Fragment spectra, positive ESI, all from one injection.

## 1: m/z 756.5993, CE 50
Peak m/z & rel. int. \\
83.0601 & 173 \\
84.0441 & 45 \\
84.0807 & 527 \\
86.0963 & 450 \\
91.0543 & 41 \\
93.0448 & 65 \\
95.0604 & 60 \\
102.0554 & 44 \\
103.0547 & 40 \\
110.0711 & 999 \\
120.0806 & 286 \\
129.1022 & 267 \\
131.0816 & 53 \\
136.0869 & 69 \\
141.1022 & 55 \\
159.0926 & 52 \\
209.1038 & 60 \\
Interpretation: By mass alone: 141.1022 C7H13N2O+, 136.0869 C7H10N3+, 131.0816 C5H11N2O2+, 129.1022 C6H13N2O+, 120.0806 C8H10N+, 110.0711 C5H8N3+, 95.0604 C5H7N2+, 93.0448 C5H5N2+, 86.0963 C5H12N+, 84.0807 C5H10N+, 83.0601 C4H7N2+. Possible markers: 120.0806 (phenylalanine immonium), 110.0711 (histidine immonium), 86.0963 (leucine or isoleucine immonium). No formula scored well. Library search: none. The spectrum may be mixed. RT = 992 s

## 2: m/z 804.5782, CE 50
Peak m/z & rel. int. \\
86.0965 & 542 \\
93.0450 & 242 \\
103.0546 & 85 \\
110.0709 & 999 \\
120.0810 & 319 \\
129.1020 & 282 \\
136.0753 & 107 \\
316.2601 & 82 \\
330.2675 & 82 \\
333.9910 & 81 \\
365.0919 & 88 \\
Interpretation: By mass alone: 136.0753 C8H10NO+, 129.1020 C6H13N2O+, 120.0810 C8H10N+, 110.0709 C5H8N3+, 93.0450 C5H5N2+, 86.0965 C5H12N+. Possible markers: 120.0810 (phenylalanine immonium), 110.0709 (histidine immonium), 86.0965 (leucine or isoleucine immonium). No formula scored well. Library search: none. The spectrum may be mixed. RT = 995 s

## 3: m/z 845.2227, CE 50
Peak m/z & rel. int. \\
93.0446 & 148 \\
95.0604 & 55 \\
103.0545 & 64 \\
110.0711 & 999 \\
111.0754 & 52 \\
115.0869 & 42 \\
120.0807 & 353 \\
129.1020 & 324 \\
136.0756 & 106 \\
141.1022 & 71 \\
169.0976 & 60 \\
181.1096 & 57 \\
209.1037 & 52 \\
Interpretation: By mass alone: 141.1022 C7H13N2O+, 136.0756 C8H10NO+, 129.1020 C6H13N2O+, 120.0807 C8H10N+, 110.0711 C5H8N3+, 103.0545 C8H7+, 95.0604 C5H7N2+, 93.0446 C5H5N2+. Possible markers: 120.0807 (phenylalanine immonium), 110.0711 (histidine immonium). No formula scored well. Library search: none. The spectrum may be mixed. RT = 995 s

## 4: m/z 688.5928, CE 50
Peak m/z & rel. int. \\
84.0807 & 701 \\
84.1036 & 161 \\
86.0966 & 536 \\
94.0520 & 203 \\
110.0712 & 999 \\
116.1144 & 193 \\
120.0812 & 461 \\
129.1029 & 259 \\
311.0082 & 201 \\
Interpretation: By mass alone: 110.0712 C5H8N3+, 86.0966 C5H12N+, 84.0807 C5H10N+. Possible markers: 110.0712 (histidine immonium), 86.0966 (leucine or isoleucine immonium), 84.0807 (lysine or pipecolate immonium). No formula scored well. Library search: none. The spectrum may be mixed. RT = 995 s

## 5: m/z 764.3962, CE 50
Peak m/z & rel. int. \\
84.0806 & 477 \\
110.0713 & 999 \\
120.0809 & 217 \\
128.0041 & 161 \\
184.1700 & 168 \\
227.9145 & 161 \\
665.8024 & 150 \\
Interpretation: By mass alone: 120.0809 C8H10N+, 110.0713 C5H8N3+, 84.0806 C5H10N+. Possible markers: 120.0809 (phenylalanine immonium), 110.0713 (histidine immonium), 84.0806 (lysine or pipecolate immonium). No formula scored well. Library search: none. The spectrum may be mixed. RT = 990 s

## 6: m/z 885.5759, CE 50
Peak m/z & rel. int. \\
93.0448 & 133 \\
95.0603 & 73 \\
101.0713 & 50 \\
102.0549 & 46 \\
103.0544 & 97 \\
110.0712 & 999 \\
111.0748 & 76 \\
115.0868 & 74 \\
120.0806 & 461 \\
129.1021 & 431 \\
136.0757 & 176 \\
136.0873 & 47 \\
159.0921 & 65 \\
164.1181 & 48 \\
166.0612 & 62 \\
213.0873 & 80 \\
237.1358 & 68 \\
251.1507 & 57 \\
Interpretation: By mass alone: 136.0757 C8H10NO+, 129.1021 C6H13N2O+, 120.0806 C8H10N+, 115.0868 C5H11N2O+, 110.0712 C5H8N3+, 103.0544 C8H7+, 95.0603 C5H7N2+, 93.0448 C5H5N2+. Possible markers: 136.0757 (tyrosine immonium), 120.0806 (phenylalanine immonium), 110.0712 (histidine immonium). No formula scored well. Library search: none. The spectrum may be mixed. RT = 991 s

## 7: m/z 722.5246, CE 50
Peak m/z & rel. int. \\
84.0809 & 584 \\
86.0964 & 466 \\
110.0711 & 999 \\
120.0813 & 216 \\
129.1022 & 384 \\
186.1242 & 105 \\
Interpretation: By mass alone: 129.1022 C6H13N2O+, 110.0711 C5H8N3+, 86.0964 C5H12N+, 84.0809 C5H10N+. Possible markers: 110.0711 (histidine immonium), 86.0964 (leucine or isoleucine immonium), 84.0809 (lysine or pipecolate immonium). Formula candidates: C47H68N3O3+ (score 0.13, explains 80%). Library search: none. The spectrum may be mixed. RT = 994 s

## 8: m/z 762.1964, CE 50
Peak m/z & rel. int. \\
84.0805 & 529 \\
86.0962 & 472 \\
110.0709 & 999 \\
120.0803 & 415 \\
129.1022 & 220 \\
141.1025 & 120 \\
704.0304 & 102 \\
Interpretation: By mass alone: 141.1025 C7H13N2O+, 129.1022 C6H13N2O+, 120.0803 C8H10N+, 110.0709 C5H8N3+, 86.0962 C5H12N+, 84.0805 C5H10N+. Possible markers: 120.0803 (phenylalanine immonium), 110.0709 (histidine immonium), 86.0962 (leucine or isoleucine immonium). No formula scored well. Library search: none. The spectrum may be mixed. RT = 990 s

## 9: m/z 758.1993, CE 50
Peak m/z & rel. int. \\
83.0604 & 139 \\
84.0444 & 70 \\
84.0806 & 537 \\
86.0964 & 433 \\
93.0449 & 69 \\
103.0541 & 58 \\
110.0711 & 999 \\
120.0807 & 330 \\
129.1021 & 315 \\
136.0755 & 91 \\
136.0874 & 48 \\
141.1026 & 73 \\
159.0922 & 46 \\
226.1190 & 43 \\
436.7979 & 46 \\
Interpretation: By mass alone: 136.0755 C8H10NO+, 129.1021 C6H13N2O+, 120.0807 C8H10N+, 110.0711 C5H8N3+, 103.0541 C8H7+, 93.0449 C5H5N2+, 86.0964 C5H12N+, 84.0806 C5H10N+, 84.0444 C4H6NO+, 83.0604 C4H7N2+. Possible markers: 120.0807 (phenylalanine immonium), 110.0711 (histidine immonium), 86.0964 (leucine or isoleucine immonium). No formula scored well. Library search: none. The spectrum may be mixed. RT = 991 s

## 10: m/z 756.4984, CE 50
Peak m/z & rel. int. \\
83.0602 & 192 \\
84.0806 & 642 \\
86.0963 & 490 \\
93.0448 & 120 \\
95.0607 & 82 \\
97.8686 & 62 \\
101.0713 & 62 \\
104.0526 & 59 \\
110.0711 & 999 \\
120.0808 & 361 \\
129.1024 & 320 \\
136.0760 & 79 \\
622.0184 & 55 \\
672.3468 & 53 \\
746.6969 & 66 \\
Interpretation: By mass alone: 136.0760 C8H10NO+, 129.1024 C6H13N2O+, 120.0808 C8H10N+, 110.0711 C5H8N3+, 101.0713 C4H9N2O+, 95.0607 C5H7N2+, 93.0448 C5H5N2+, 86.0963 C5H12N+, 84.0806 C5H10N+, 83.0602 C4H7N2+. Possible markers: 120.0808 (phenylalanine immonium), 110.0711 (histidine immonium), 86.0963 (leucine or isoleucine immonium). No formula scored well. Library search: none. The spectrum may be mixed. RT = 993 s

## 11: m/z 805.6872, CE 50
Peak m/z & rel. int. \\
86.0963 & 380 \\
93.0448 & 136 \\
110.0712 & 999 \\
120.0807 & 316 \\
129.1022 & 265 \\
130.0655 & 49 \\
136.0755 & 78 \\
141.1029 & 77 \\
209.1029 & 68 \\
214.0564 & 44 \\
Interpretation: By mass alone: 136.0755 C8H10NO+, 129.1022 C6H13N2O+, 120.0807 C8H10N+, 110.0712 C5H8N3+, 93.0448 C5H5N2+, 86.0963 C5H12N+. Possible markers: 120.0807 (phenylalanine immonium), 110.0712 (histidine immonium), 86.0963 (leucine or isoleucine immonium). No formula scored well. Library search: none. The spectrum may be mixed. RT = 992 s

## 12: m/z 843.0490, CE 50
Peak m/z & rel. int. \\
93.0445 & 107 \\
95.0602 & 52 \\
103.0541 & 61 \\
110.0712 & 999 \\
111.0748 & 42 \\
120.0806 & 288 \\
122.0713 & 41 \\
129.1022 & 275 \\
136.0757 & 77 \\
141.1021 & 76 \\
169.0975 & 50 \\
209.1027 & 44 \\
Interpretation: By mass alone: 141.1021 C7H13N2O+, 136.0757 C8H10NO+, 129.1022 C6H13N2O+, 120.0806 C8H10N+, 110.0712 C5H8N3+, 103.0541 C8H7+, 95.0602 C5H7N2+, 93.0445 C5H5N2+. Possible markers: 120.0806 (phenylalanine immonium), 110.0712 (histidine immonium). No formula scored well. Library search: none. The spectrum may be mixed. RT = 993 s

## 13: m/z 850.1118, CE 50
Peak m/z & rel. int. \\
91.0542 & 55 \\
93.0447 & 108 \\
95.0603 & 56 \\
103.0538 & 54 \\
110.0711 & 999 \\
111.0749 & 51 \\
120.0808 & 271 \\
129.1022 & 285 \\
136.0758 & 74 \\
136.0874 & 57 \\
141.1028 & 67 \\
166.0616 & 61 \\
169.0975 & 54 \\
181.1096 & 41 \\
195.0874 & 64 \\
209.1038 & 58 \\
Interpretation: By mass alone: 136.0758 C8H10NO+, 129.1022 C6H13N2O+, 120.0808 C8H10N+, 110.0711 C5H8N3+, 103.0538 C8H7+, 95.0603 C5H7N2+, 93.0447 C5H5N2+, 91.0542 C7H7+. Possible markers: 120.0808 (phenylalanine immonium), 110.0711 (histidine immonium). No formula scored well. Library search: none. The spectrum may be mixed. RT = 991 s

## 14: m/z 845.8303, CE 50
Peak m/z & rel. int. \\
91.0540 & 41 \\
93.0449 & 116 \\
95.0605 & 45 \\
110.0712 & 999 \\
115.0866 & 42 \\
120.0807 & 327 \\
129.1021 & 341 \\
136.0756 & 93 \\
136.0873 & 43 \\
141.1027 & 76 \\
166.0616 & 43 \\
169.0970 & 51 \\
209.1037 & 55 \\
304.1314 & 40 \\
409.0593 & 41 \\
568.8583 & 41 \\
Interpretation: By mass alone: 169.0970 C8H13N2O2+, 136.0756 C8H10NO+, 129.1021 C6H13N2O+, 120.0807 C8H10N+, 110.0712 C5H8N3+, 93.0449 C5H5N2+. Possible markers: 120.0807 (phenylalanine immonium), 110.0712 (histidine immonium). No formula scored well. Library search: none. RT = 994 s

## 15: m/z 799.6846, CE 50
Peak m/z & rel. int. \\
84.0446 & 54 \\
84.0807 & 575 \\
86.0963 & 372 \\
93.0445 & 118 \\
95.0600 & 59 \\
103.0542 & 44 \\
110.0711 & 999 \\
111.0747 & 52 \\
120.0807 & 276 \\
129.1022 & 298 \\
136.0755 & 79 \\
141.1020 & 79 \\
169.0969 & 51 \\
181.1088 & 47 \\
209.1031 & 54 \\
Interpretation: By mass alone: 169.0969 C8H13N2O2+, 141.1020 C7H13N2O+, 136.0755 C8H10NO+, 129.1022 C6H13N2O+, 120.0807 C8H10N+, 110.0711 C5H8N3+, 95.0600 C5H7N2+, 93.0445 C5H5N2+, 86.0963 C5H12N+, 84.0807 C5H10N+, 84.0446 C4H6NO+. Possible markers: 120.0807 (phenylalanine immonium), 110.0711 (histidine immonium), 86.0963 (leucine or isoleucine immonium). No formula scored well. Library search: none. The spectrum may be mixed. RT = 992 s

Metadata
Source: Homo sapiens (uninfected)
Mass spectrometer: Thermo Orbitrap Exploris 240
This injection: dose: 41 µM; health: uninfected; material: red blood cells; time: 8 h; chromatography: HILIC; Atlantis Premier BEH Z-HILIC (100 x 2.1mm, 1.7um)
Dataset: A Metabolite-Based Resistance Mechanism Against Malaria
